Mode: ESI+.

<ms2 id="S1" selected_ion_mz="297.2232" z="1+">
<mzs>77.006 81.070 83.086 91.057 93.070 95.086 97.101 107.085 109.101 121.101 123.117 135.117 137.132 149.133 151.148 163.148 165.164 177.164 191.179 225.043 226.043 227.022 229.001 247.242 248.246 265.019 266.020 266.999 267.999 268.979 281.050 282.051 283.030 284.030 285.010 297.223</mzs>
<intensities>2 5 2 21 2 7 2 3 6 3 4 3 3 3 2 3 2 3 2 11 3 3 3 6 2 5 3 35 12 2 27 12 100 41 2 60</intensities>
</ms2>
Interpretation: Low-mass fragments fit 109.101 C8H13+, 95.086 C7H11+. Eluted at 10.9 min.

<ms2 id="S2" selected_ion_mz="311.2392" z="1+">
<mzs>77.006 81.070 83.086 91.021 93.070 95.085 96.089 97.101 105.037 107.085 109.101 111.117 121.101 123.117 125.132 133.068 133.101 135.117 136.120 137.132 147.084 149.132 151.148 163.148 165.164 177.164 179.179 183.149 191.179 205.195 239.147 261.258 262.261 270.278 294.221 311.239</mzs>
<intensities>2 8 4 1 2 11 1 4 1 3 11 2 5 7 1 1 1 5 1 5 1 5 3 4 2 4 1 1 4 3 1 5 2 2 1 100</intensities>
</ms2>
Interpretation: Low-mass fragments fit 165.164 C12H21+, 163.148 C12H19+, 151.148 C11H19+, 149.132 C11H17+, 137.132 C10H17+, 135.117 C10H15+, 125.132 C9H17+, 123.117 C9H15+, 121.101 C9H13+, 111.117 C8H15+, 109.101 C8H13+, 107.085 C8H11+, 97.101 C7H13+, 95.085 C7H11+, 93.070 C7H9+, 83.086 C6H11+, 81.070 C6H9+. Eluted at 11.0 min.

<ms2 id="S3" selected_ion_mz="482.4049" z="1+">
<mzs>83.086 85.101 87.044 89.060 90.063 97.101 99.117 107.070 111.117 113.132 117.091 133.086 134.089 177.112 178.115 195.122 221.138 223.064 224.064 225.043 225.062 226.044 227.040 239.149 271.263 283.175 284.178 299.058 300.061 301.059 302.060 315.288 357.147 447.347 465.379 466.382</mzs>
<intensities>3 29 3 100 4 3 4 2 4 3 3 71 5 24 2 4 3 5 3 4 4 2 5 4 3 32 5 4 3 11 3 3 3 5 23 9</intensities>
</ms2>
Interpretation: Low-mass fragments fit 89.060 C4H9O2+, 85.101 C6H13+. Eluted at 10.9 min.

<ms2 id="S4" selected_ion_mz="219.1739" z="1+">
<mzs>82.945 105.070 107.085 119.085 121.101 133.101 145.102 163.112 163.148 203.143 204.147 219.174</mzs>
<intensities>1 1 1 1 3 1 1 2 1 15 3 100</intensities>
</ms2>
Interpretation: Low-mass fragments fit 163.148 C12H19+, 133.101 C10H13+, 121.101 C9H13+, 119.085 C9H11+, 107.085 C8H11+. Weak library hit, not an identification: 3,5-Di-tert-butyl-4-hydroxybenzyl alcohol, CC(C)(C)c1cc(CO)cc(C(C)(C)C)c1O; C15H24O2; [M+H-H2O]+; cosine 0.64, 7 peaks. Eluted at 11.0 min.

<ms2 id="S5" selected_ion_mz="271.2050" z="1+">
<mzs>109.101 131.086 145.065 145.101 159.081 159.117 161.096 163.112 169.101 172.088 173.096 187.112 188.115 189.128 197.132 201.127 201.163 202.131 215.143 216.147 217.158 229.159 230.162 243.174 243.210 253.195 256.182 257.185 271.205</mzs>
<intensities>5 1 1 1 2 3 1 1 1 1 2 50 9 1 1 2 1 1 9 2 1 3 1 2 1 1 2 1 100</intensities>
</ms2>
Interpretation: Low-mass fragments fit 159.117 C12H15+, 109.101 C8H13+. Eluted at 11.0 min.

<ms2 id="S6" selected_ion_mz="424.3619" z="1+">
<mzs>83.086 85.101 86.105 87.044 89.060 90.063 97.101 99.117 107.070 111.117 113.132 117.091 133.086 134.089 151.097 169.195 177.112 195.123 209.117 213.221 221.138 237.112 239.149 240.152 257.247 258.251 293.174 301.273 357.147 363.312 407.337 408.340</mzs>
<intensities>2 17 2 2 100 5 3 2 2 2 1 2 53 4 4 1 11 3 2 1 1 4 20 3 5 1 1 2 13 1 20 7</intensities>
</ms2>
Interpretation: Low-mass fragments fit 89.060 C4H9O2+, 85.101 C6H13+. Eluted at 10.9 min.

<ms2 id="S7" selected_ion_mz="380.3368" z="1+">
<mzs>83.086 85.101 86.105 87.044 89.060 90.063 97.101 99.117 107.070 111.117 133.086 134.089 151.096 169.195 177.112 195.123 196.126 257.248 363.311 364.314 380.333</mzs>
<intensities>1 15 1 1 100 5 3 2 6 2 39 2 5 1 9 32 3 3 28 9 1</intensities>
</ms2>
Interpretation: Low-mass fragments fit 107.070 C4H11O3+, 89.060 C4H9O2+, 85.101 C6H13+. Eluted at 10.9 min.

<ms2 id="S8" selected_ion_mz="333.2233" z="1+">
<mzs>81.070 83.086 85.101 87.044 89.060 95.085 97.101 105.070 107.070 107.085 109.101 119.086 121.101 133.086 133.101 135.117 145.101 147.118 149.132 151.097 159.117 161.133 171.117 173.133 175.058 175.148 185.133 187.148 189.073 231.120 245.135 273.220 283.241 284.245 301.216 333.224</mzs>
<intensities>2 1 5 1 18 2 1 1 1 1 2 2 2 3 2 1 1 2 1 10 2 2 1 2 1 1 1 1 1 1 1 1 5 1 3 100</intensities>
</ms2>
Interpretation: Low-mass fragments fit 173.133 C13H17+, 171.117 C13H15+, 161.133 C12H17+, 159.117 C12H15+, 147.118 C11H15+, 145.101 C11H13+, 135.117 C10H15+, 133.101 C10H13+, 121.101 C9H13+, 119.086 C9H11+, 109.101 C8H13+, 107.085 C8H11+, 107.070 C4H11O3+, 105.070 C8H9+, 97.101 C7H13+, 95.085 C7H11+, 89.060 C4H9O2+, 87.044 C4H7O2+, 85.101 C6H13+, 83.086 C6H11+, 81.070 C6H9+. Eluted at 11.0 min.

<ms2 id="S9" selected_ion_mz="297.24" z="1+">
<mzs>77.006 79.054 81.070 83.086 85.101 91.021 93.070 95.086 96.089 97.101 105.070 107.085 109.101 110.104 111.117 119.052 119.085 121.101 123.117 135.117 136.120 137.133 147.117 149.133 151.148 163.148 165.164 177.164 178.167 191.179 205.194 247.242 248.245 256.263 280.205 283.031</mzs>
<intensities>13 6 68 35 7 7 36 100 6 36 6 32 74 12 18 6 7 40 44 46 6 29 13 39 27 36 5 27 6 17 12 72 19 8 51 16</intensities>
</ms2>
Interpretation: Low-mass fragments fit 163.148 C12H19+, 121.101 C9H13+, 111.117 C8H15+, 107.085 C8H11+, 97.101 C7H13+, 95.086 C7H11+, 93.070 C7H9+, 85.101 C6H13+, 83.086 C6H11+, 81.070 C6H9+, 79.054 C6H7+. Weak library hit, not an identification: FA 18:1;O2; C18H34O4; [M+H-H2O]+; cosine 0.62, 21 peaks. Eluted at 10.9 min.

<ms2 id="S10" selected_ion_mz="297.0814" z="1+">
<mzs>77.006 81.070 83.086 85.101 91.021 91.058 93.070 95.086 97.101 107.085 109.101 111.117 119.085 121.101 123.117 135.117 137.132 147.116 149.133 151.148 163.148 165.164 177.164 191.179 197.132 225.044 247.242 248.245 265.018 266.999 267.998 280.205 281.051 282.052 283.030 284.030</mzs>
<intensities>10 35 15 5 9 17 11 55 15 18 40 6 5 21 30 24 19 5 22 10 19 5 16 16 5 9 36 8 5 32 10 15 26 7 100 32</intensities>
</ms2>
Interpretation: Low-mass fragments fit 135.117 C10H15+, 123.117 C9H15+, 119.085 C9H11+, 111.117 C8H15+, 109.101 C8H13+, 107.085 C8H11+, 97.101 C7H13+, 95.086 C7H11+, 93.070 C7H9+, 85.101 C6H13+, 83.086 C6H11+, 81.070 C6H9+. Eluted at 10.9 min.

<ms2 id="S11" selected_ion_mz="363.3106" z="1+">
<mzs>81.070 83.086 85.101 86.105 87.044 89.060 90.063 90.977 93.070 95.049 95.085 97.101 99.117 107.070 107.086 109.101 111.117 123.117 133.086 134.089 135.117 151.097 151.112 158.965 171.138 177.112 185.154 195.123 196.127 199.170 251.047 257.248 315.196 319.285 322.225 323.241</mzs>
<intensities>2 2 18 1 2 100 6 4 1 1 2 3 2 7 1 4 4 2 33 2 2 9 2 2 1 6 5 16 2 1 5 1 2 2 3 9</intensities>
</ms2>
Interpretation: Low-mass fragments fit 107.070 C4H11O3+, 89.060 C4H9O2+, 85.101 C6H13+. Eluted at 10.9 min.

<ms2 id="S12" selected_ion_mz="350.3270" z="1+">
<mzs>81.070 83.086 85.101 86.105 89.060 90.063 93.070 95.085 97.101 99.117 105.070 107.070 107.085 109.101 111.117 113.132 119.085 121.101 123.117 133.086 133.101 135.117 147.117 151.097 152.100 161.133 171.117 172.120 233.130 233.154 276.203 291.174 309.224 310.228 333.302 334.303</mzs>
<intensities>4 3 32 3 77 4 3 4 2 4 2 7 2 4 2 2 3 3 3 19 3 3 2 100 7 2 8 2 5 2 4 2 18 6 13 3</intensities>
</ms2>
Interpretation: Low-mass fragments fit 107.070 C4H11O3+, 89.060 C4H9O2+, 85.101 C6H13+. Eluted at 10.9 min.

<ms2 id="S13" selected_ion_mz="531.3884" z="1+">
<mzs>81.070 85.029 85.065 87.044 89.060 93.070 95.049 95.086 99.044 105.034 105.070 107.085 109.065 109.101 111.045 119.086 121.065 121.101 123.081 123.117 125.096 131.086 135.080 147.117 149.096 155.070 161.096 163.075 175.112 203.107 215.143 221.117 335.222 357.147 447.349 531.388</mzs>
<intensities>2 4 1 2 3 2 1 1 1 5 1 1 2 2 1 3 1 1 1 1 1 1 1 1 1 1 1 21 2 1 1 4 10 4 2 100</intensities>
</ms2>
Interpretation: Low-mass fragments fit 119.086 C9H11+, 109.101 C8H13+, 93.070 C7H9+, 89.060 C4H9O2+, 87.044 C4H7O2+, 85.029 C4H5O2+, 81.070 C6H9+. Eluted at 10.9 min.

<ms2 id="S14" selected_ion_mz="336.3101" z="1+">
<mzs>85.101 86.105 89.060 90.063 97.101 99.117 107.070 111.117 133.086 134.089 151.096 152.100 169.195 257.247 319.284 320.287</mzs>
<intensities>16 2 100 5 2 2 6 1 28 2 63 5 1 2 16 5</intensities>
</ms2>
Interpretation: Low-mass fragments fit 107.070 C4H11O3+, 89.060 C4H9O2+, 85.101 C6H13+. Eluted at 10.9 min.

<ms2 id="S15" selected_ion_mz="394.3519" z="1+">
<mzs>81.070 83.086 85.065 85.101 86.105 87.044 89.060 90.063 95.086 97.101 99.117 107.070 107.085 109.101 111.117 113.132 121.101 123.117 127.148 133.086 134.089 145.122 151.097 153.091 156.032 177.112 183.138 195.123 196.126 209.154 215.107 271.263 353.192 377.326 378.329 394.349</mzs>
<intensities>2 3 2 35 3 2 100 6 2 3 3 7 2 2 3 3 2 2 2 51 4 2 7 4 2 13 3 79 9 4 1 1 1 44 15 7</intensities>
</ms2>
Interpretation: Low-mass fragments fit 107.070 C4H11O3+, 89.060 C4H9O2+, 85.101 C6H13+. Eluted at 10.9 min.

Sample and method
Source given for the study: environmental samples
Instrument: Q Exactive
Preparation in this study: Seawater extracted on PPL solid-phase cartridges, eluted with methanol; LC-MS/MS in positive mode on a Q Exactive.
Material: seawater dissolved organic matter
Method: positive mode
Extract: PPL solid-phase extraction
Study: Marine DOM Hawaii K-Bay Survey
Keywords: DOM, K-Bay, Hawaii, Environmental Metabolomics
